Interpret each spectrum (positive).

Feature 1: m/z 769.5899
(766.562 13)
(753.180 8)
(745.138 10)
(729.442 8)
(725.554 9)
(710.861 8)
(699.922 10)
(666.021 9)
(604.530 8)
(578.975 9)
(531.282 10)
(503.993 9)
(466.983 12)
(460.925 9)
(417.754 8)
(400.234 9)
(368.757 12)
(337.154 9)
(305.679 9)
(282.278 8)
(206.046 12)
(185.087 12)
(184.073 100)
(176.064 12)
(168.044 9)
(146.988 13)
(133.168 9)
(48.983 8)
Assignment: A weak lead: PC O-36:4, C44H82NO7P, [M+H]+. The selected precursor is its M+1 isotope peak. Retention time: 405 s.

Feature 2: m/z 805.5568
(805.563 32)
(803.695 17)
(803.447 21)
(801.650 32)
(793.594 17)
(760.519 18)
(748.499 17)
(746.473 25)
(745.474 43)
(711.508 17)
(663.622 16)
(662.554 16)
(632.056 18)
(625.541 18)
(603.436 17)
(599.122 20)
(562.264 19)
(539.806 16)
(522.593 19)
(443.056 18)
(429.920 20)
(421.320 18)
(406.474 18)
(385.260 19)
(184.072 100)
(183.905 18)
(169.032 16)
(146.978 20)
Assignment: Tentative composition C46H79NO8P+. The selected precursor is its M+1 isotope peak. Retention time: 519 s.

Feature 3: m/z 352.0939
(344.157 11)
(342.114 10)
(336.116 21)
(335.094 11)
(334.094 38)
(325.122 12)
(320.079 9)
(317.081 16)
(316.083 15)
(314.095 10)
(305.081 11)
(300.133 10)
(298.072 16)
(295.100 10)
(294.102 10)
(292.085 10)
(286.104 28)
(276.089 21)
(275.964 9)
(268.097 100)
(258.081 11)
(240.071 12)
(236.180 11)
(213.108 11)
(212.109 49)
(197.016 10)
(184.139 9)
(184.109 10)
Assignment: Tentatively Coumarin 314, CCOC(=O)c1cc2cc3c4c(c2oc1=O)CCCN4CCC3 (C18H19NO4, [M+K]+). Retention time: 355 s.

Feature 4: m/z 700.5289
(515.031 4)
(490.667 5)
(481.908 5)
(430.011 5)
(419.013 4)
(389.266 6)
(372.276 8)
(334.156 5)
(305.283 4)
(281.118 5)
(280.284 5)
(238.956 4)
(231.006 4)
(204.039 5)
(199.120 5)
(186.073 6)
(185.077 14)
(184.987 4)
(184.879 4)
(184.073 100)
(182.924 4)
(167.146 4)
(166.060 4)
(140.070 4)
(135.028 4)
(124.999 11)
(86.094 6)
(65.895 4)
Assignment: Tentative composition C39H75NO7P+. Class: Glycerophospholipids. Retention time: 396 s.
Peaks:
- 334.156 C18H25NO3P+
- 281.118 C18H17O3+
- 140.070 C7H10NO2+
- 124.999 C2H6O4P+

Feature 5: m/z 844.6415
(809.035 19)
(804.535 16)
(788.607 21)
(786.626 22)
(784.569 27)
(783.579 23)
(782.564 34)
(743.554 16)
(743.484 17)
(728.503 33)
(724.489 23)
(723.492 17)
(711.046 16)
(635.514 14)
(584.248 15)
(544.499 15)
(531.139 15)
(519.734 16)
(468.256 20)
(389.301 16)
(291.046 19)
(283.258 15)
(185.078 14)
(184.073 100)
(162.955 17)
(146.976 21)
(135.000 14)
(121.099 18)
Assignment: Likely the lipid PS 41:0 (C47H92NO10P, [M+H-H2O]+). Retention time: 546 s.

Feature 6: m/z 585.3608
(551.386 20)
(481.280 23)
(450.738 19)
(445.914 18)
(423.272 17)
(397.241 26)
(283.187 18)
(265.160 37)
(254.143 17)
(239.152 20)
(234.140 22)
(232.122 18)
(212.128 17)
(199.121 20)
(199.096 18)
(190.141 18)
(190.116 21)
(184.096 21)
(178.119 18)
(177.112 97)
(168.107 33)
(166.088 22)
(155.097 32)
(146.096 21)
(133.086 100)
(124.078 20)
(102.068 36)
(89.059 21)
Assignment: Unassigned. Retention time: 277 s.

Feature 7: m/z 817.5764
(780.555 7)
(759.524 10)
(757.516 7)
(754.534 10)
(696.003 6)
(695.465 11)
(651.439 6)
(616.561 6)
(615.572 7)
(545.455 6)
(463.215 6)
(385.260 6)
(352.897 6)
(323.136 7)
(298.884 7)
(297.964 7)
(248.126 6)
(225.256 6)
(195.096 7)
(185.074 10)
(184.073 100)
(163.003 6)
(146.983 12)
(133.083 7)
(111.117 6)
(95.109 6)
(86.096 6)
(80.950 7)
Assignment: Unknown. Retention time: 615 s.

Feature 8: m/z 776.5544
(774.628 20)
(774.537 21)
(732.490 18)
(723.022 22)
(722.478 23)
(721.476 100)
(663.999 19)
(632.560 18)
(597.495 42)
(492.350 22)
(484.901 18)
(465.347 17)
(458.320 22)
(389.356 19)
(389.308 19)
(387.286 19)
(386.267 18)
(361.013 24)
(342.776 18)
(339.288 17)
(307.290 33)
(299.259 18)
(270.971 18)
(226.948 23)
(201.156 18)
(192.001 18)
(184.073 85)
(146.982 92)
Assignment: Tentative composition C45H79NO7P+. This scan alone may not settle the call. Retention time: 631 s.

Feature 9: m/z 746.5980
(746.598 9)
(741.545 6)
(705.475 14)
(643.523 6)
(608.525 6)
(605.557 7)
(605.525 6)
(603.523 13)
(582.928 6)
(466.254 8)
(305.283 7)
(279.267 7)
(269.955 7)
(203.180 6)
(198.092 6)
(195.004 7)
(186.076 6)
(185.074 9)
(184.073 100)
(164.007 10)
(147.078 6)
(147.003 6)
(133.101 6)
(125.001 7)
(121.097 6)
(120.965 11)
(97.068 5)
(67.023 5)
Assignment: No annotation. Retention time: 604 s.

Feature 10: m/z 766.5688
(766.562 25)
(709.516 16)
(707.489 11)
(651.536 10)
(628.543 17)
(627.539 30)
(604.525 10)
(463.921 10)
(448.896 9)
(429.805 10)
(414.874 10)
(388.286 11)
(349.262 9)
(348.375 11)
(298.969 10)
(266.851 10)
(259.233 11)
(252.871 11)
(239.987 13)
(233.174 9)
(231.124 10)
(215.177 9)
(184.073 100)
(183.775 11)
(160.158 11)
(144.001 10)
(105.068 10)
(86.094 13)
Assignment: Tentative composition C44H81NO7P+. This scan alone may not settle the call. Retention time: 642 s.
Peaks:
- 709.516 C41H74O7P+ loss of C3H7N
- 628.543 C37H75NO4P+
- 627.539 C41H71O4+
- 388.286 C24H38NO3+
- 233.174 C12H25O4+

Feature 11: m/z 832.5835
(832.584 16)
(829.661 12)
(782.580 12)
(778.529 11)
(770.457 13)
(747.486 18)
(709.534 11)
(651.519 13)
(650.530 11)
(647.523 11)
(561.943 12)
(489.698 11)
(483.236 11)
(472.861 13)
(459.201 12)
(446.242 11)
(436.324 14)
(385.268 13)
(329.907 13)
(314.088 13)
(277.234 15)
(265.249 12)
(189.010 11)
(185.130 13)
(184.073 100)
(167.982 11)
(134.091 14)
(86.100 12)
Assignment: Likely the lipid PC 40:7 (C48H82NO8P, [M+H]+). Retention time: 492 s.

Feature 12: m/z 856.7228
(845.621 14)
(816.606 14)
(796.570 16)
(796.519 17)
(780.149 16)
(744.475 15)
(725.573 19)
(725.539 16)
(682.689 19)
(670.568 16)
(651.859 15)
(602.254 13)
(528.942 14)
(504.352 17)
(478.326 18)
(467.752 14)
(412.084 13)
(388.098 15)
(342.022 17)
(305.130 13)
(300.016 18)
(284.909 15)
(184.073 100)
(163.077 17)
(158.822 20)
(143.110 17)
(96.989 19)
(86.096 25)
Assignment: Tentative composition C49H99N3O6P+. This ion alone may not settle the call. Retention time: 474 s.

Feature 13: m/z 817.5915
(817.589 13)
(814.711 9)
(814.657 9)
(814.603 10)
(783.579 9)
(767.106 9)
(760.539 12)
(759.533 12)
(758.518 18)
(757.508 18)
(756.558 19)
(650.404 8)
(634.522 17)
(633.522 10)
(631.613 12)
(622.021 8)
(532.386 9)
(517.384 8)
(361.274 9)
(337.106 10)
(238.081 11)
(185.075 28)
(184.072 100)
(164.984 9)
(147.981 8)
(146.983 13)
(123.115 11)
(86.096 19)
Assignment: Neutral losses: C3H9N to 758.518. Retention time: 516 s.

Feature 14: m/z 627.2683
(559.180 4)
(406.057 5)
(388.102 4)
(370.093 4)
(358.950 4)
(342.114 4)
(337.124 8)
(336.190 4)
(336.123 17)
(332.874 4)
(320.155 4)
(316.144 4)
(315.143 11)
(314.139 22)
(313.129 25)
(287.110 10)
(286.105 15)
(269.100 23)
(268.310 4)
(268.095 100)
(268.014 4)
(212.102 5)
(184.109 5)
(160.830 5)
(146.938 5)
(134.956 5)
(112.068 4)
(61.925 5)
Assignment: The ion is C36H39N2O8+. This scan alone may not settle the call. Retention time: 355 s.
Possible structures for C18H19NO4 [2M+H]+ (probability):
- Coumarin 314, CCOC(=O)c1cc2cc3c4c(c2oc1=O)CCCN4CCC3 30%
- something else 70%
Peaks:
- 406.057 C21H12NO8+
- 388.102 C19H18NO8+
- 342.114 C22H16NO3+
- 336.123 C20H18NO4+
- 314.139 C18H20NO4+
- 313.129 C15H21O7+
- 286.105 C13H18O7+•
- 268.095 C16H14NO3+

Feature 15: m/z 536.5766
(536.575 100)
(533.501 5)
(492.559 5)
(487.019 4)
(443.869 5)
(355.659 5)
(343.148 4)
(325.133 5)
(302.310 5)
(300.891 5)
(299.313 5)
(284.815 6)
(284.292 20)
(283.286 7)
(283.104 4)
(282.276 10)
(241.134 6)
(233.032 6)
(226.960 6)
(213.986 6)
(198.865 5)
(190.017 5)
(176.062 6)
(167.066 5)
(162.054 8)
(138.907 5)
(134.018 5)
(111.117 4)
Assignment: Tentative composition C36H74NO+. Retention time: 785 s.

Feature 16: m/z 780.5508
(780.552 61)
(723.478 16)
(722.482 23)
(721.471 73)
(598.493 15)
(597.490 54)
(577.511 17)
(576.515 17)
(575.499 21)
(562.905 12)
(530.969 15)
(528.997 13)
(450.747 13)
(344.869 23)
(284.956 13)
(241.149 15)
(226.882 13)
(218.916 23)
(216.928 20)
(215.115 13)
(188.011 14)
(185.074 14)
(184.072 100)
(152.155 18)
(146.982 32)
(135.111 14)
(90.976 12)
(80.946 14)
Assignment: Tentative composition C42H80NNaO8P+. Retention time: 750 s.

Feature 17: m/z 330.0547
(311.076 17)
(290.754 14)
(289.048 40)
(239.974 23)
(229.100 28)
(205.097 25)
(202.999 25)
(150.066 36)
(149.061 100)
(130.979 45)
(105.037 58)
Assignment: Formula candidates: C15H12N3O4S+, score 0.21. Retention time: 260 s.

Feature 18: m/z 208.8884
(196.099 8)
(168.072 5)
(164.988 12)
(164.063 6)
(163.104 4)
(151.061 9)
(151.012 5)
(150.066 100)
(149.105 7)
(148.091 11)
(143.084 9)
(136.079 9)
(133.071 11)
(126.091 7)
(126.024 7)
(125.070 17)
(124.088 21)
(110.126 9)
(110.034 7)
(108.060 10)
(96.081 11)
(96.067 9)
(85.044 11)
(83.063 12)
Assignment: No annotation. Retention time: 713 s.

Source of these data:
Mass spectrometer: maXis
Run type: pooled QC
Method: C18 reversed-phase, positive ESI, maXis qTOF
Data set: Cross Sectional CF Sputum Samples
